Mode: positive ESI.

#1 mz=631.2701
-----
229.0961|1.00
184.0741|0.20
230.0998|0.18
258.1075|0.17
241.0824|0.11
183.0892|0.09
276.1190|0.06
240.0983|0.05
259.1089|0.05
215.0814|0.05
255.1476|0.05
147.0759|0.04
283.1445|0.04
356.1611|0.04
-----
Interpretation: Tentative formulas, best first: C28H43N2O14+, score 0.10. RT = 7.6 min

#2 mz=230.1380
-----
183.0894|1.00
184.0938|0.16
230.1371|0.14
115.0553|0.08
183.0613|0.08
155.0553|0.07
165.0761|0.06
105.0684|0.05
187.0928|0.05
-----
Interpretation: Ion formula probably C11H20NO4+. This scan alone may not settle the call. RT = 7.7 min

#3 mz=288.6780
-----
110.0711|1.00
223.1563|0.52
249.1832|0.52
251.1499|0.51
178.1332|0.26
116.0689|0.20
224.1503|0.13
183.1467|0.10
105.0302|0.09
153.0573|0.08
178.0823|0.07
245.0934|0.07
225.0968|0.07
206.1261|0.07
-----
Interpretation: Not annotated. RT = 8.1 min

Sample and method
Organism: Staphylococcus aureus
Mass spectrometer: maXis
Treatment: monoculture
Method: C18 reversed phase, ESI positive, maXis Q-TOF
Setting: anaerobic culture
Material: culture supernatant XAD16 extract
Medium: BHI liquid medium
Strain: JE2
Data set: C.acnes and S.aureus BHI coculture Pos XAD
